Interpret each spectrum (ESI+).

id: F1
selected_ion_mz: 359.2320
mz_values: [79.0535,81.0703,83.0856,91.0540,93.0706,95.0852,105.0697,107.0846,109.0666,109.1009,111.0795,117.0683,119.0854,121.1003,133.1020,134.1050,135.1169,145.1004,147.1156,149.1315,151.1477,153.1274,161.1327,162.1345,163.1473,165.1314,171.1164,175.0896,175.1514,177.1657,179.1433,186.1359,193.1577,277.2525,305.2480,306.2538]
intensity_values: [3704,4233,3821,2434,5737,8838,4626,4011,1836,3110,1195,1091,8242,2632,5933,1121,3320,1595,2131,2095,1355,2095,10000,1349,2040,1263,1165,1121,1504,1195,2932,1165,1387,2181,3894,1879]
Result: By mass alone: 171.1164 C13H15+, 161.1327 C12H17+, 153.1274 C10H17O+, 135.1169 C10H15+, 119.0854 C9H11+, 109.1009 C8H13+, 105.0697 C8H9+, 95.0852 C7H11+, 91.0540 C7H7+, 83.0856 C6H11+, 81.0703 C6H9+. Often a marker: 91.0540 (benzyl or tropylium); isomers are possible. RT = 8.4 min

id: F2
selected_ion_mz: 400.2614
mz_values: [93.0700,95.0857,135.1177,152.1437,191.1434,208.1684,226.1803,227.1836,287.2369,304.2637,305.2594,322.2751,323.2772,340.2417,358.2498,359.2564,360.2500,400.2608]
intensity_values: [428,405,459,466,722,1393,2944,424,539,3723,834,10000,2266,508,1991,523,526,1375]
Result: Neutral losses: C2H2O to 358.2498. Formula candidates: C21H39NO4P+ (score 0.47, explains 66%). RT = 8.4 min

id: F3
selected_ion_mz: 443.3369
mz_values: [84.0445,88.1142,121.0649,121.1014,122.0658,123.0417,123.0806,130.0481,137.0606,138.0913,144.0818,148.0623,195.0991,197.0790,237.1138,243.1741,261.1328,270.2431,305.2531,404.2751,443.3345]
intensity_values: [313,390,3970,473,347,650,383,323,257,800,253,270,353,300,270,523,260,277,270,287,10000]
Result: By mass alone: 148.0623 C6H6N5+, 138.0913 C8H12NO+, 123.0806 C8H11O+, 121.1014 C9H13+, 121.0649 C8H9O+, 84.0445 C4H6NO+. RT = 8.4 min

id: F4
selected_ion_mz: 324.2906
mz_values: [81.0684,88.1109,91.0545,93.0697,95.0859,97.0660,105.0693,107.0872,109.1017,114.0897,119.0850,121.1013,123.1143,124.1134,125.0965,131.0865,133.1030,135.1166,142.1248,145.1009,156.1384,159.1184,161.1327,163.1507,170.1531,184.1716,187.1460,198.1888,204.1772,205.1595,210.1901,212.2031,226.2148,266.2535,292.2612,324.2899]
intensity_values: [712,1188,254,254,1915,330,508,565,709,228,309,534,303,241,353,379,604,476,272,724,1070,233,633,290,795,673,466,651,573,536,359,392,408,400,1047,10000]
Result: The ion is C20H38NO2+. RT = 8.7 min

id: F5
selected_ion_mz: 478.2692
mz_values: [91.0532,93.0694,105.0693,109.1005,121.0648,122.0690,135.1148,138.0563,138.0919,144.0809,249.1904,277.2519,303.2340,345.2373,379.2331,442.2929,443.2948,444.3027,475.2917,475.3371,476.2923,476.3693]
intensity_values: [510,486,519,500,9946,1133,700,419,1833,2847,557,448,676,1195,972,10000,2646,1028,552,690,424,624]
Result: Neutral losses: HCl to 442.2929. By mass alone: 138.0919 C8H12NO+, 121.0648 C8H9O+. RT = 8.2 min

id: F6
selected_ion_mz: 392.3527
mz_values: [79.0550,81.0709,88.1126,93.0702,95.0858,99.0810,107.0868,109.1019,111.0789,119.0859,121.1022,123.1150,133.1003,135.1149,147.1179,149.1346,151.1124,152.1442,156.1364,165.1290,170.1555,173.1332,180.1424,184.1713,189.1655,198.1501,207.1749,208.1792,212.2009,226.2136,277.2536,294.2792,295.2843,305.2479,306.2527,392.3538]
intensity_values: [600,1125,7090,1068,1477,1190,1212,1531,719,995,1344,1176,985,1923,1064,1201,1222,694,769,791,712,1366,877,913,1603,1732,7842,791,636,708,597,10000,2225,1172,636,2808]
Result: Ion formula probably C25H46NO2+. Estimated probability 0.54. RT = 8.6 min.
Annotated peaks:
- 392.3538: C25H46NO2+ precursor
- 305.2479: C20H33O2+
- 294.2792: C19H36NO+
- 277.2536: C19H33O+
- 212.2009: C13H26NO+
- 207.1749: C14H23O+
- 173.1332: C13H17+
- 152.1442: C10H18N+
- 151.1124: C10H15O+
- 147.1179: C11H15+
- 133.1003: C10H13+
- 121.1022: C9H13+
- 119.0859: C9H11+
- 109.1019: C8H13+
- 99.0810: C6H11O+
- 95.0858: C7H11+
- 93.0702: C7H9+
- 88.1126: C5H14N+
- 81.0709: C6H9+
- 79.0550: C6H7+

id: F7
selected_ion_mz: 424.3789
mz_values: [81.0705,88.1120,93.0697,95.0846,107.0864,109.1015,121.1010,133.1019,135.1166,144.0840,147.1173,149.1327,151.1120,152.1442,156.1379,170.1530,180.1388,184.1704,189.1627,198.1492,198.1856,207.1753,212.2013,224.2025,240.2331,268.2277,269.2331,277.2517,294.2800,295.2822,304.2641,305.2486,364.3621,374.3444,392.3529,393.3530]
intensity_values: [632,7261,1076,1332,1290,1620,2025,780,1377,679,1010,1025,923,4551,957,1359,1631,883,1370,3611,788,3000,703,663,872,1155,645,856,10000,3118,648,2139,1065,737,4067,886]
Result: Ion formula probably C26H50NO3+. Estimated probability 0.54. RT = 8.6 min.
Annotated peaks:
- 392.3529: C25H46NO2+
- 294.2800: C19H36NO+
- 268.2277: C16H30NO2+
- 240.2331: C15H30NO+
- 212.2013: C13H26NO+
- 207.1753: C14H23O+
- 198.1856: C12H24NO+
- 198.1492: C11H20NO2+
- 184.1704: C11H22NO+
- 180.1388: C11H18NO+
- 156.1379: C9H18NO+
- 152.1442: C10H18N+
- 151.1120: C10H15O+
- 149.1327: C11H17+
- 147.1173: C11H15+
- 135.1166: C10H15+
- 133.1019: C10H13+
- 121.1010: C9H13+
- 109.1015: C8H13+
- 107.0864: C8H11+
- 95.0846: C7H11+
- 93.0697: C7H9+
- 88.1120: C5H14N+
- 81.0705: C6H9+

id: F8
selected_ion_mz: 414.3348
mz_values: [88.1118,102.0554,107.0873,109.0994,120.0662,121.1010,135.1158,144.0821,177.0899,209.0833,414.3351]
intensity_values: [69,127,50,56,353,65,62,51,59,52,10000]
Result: By mass alone: 121.1010 C9H13+, 102.0554 C4H8NO2+, 88.1118 C5H14N+. RT = 8.6 min

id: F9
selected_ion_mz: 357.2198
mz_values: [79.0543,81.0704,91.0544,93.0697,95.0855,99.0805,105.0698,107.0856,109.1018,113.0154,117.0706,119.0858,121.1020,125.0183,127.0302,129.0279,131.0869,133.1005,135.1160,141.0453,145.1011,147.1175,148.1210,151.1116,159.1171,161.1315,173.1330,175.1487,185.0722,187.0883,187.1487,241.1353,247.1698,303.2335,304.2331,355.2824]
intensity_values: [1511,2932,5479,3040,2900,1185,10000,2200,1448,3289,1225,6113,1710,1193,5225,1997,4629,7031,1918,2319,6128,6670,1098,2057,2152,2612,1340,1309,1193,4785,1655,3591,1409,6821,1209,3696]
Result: By mass alone: 173.1330 C13H17+, 159.1171 C12H15+, 151.1116 C10H15O+, 147.1175 C11H15+, 145.1011 C11H13+, 141.0453 C9H5N2+, 119.0858 C9H11+, 107.0856 C8H11+, 105.0698 C8H9+, 99.0805 C6H11O+, 95.0855 C7H11+, 93.0697 C7H9+, 91.0544 C7H7+, 81.0704 C6H9+, 79.0543 C6H7+. Often a marker: 91.0544 (benzyl or tropylium); isomers are possible. RT = 8.3 min

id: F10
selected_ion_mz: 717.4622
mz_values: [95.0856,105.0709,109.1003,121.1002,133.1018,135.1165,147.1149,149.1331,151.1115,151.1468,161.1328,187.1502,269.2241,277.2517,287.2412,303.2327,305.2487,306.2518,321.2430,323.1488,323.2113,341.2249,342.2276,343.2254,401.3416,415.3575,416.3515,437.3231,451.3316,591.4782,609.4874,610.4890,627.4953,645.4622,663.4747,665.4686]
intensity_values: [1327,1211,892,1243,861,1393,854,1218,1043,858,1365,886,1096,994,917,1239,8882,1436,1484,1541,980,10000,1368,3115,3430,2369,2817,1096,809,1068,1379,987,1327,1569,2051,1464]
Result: By mass alone: 161.1328 C12H17+, 151.1115 C10H15O+, 149.1331 C11H17+, 135.1165 C10H15+, 95.0856 C7H11+. RT = 8.4 min

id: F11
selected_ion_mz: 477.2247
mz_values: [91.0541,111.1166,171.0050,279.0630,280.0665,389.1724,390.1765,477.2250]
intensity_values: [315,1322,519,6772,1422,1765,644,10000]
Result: Tentatively CC(C)C(=O)OCC(C)(C)C(OC(=O)c1ccccc1C(=O)OCc1ccccc1)C(C)C or a related isomer (C27H34O6, [M+Na]+). Class: Benzene and substituted derivatives. Estimated probability 0.56. RT = 8.5 min.
Annotated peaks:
- 477.2250: C27H34NaO6+ precursor
- 389.1724: C23H26NaO4+
- 279.0630: C15H12NaO4+
- 111.1166: C8H15+
- 91.0541: C7H7+
Chance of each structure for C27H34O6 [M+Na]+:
- CC(C)C(=O)OCC(C)(C)C(OC(=O)c1ccccc1C(=O)OCc1ccccc1)C(C)C (0.56)
- CCCC(=O)OCC(C)(C)C(OC(=O)c1ccccc1C(=O)OCc1ccccc1)C(C)C (0.08)
- CC(C)C(=O)OC(C(C)C)C(C)(C)COC(=O)c1ccccc1C(=O)OCc1ccccc1 (in silico) (0.03)
- none of these (0.33)

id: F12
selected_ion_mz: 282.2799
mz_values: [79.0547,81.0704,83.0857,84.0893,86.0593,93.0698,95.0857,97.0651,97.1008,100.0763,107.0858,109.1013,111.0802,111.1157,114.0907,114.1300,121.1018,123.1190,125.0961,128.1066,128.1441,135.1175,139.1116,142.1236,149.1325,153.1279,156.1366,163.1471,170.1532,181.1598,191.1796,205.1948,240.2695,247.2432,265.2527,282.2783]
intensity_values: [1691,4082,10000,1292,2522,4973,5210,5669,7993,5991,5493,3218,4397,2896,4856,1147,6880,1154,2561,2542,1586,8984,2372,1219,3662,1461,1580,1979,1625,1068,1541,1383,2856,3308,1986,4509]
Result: A weak lead: FA 18:1 amide, C18H35NO, [M+H]+. Estimated probability 0.51. RT = 8.6 min.
Annotated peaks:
- 282.2783: C18H36NO+ precursor
- 265.2527: C18H33O+
- 240.2695: C16H34N+
- 205.1948: C15H25+
- 181.1598: C12H21O+
- 170.1532: C10H20NO+
- 153.1279: C10H17O+
- 149.1325: C11H17+
- 142.1236: C8H16NO+
- 139.1116: C9H15O+
- 135.1175: C10H15+
- 128.1441: C8H18N+
- 128.1066: C7H14NO+
- 125.0961: C8H13O+
- 121.1018: C9H13+
- 114.0907: C6H12NO+
- 111.0802: C7H11O+
- 109.1013: C8H13+
- 107.0858: C8H11+
- 100.0763: C5H10NO+
- 97.1008: C7H13+
- 97.0651: C6H9O+
- 95.0857: C7H11+
- 93.0698: C7H9+
- 86.0593: C4H8NO+
- 83.0857: C6H11+
- 81.0704: C6H9+
- 79.0547: C6H7+

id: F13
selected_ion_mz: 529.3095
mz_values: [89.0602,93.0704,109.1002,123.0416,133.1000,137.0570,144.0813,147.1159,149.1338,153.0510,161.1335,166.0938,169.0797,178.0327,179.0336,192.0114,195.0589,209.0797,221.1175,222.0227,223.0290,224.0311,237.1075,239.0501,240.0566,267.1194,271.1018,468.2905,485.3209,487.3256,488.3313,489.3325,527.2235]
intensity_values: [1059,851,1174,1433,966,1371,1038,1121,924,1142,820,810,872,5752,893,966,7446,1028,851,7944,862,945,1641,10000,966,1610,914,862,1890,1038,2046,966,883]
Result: By mass alone: 93.0704 C7H9+, 89.0602 C4H9O2+. RT = 8.7 min

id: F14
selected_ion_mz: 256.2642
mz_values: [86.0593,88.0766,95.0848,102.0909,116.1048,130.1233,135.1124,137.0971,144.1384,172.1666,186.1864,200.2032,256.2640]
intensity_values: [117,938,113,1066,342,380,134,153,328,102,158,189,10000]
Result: Tentatively amylamine-C11:0, CCCCCCCCCCC(=O)NCCCCC or a related isomer (C16H33NO, [M+H]+). Class: Fatty Acyls. A better scan would help confirm this. Estimated probability 0.69. RT = 8.5 min.
Annotated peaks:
- 256.2640: C16H34NO+ precursor
- 144.1384: C8H18NO+
- 130.1233: C7H16NO+
- 102.0909: C5H12NO+
- 95.0848: C7H11+
- 88.0766: C4H10NO+
- 86.0593: C4H8NO+

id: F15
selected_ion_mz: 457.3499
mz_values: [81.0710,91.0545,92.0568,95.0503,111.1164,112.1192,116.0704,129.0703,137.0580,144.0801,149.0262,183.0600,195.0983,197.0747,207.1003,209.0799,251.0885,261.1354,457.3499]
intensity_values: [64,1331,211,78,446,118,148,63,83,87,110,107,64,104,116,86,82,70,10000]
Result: By mass alone: 116.0704 C5H10NO2+, 91.0545 C7H7+. Often a marker: 91.0545 (benzyl or tropylium); isomers are possible. RT = 8.5 min

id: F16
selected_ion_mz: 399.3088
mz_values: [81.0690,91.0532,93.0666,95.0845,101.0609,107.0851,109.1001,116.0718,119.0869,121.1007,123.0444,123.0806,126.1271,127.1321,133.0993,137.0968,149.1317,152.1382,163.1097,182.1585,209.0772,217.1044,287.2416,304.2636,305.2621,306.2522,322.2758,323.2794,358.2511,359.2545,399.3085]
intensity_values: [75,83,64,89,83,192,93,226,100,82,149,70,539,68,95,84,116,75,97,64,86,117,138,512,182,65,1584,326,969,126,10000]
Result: By mass alone: 123.0444 C7H7O2+, 107.0851 C8H11+. RT = 8.2 min

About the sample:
Mass spectrometer: maXis
Material: synthetic N-acyl amide mixture from C20:2 fatty acid
Run type: standard
Method: LC-MS/MS positive mode, maXis Q-ToF
Title: Synthetic mixtures of acyl amides
